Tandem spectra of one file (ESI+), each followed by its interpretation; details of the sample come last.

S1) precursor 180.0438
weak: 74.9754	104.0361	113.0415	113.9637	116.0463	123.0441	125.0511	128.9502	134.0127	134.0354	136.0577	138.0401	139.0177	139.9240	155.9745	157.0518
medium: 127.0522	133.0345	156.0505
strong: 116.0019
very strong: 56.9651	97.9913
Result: Probably not a sample metabolite as such: calcium adduct ion, CaC6H10N3O+. Elutes at 255 s.

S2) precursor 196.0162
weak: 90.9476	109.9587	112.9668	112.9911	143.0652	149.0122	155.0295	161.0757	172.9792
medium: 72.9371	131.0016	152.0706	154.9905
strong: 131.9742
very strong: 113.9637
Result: Probably not a sample metabolite as such: iron adduct ion, FeC6H10N3O+. Elutes at 254 s.

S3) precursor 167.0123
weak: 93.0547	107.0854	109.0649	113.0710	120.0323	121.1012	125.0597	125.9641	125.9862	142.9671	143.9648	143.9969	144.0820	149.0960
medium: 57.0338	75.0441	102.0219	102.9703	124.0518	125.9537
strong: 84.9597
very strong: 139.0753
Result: Reads as inorganic or metal-containing ion. A better scan would help confirm this. Elutes at 255 s.

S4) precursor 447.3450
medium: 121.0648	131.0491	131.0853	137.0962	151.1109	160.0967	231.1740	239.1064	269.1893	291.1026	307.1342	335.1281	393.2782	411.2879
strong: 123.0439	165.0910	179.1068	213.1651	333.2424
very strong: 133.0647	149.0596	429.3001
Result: Tentative composition C28H47O4+. Elutes at 256 s.
Structure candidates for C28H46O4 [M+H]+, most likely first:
- 1-(3,4-dihydroxyphenyl)-3-hydroxydocos-13-en-5-one, CCCCCCCCC=CCCCCCCCC(=O)CC(O)CCc1ccc(O)c(O)c1, p=15%
- not listed, p=85%
Peak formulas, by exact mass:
- 121.0648 = C8H9O+
- 123.0439 = C7H7O2+
- 131.0491 = C9H7O+
- 131.0853 = C10H11+
- 133.0647 = C9H9O+
- 137.0962 = C9H13O+
- 149.0596 = C9H9O2+
- 151.1109 = C10H15O+
- 165.0910 = C10H13O2+
- 179.1068 = C11H15O2+
- 231.1740 = C16H23O+
- 333.2424 = C21H33O3+

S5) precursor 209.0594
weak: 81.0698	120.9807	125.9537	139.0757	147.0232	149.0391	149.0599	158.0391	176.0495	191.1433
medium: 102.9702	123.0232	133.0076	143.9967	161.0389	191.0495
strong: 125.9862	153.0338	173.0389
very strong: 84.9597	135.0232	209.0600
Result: Neutral losses: H2O to 191.0495, 2 H2O to 173.0389. No formula scored well. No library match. Elutes at 256 s.

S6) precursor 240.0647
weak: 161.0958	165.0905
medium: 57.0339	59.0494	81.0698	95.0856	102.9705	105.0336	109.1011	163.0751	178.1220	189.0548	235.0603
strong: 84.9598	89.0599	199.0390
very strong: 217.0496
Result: Probably not a sample metabolite as such: calcium adduct ion, CaC8H14N3O3+. Elutes at 254 s.

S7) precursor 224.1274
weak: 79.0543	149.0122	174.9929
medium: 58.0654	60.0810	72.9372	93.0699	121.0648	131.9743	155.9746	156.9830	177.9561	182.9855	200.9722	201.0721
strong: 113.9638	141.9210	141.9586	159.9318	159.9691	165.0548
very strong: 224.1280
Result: Ion formula C12H18NO3+; adduct and structure open. A better scan would help confirm this. Much of the strong signal is not assigned to this ion. Elutes at 253 s.

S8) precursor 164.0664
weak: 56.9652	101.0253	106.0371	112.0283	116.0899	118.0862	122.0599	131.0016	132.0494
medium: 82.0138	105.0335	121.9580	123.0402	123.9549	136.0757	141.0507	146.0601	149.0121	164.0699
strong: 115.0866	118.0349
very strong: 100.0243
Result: No formula scored well. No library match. Elutes at 257 s.

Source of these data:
Sample origin: Ceratotherium simum
Mass spectrometer: Q Exactive
Study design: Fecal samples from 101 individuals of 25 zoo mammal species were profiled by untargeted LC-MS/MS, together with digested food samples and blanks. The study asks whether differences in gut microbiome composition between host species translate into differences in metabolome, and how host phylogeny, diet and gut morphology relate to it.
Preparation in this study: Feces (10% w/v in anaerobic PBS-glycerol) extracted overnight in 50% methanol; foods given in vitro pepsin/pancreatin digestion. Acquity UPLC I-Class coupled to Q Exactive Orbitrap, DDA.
Method: LC-MS/MS, Q Exactive, DDA
Material: feces
Extract: 50% methanol
Title: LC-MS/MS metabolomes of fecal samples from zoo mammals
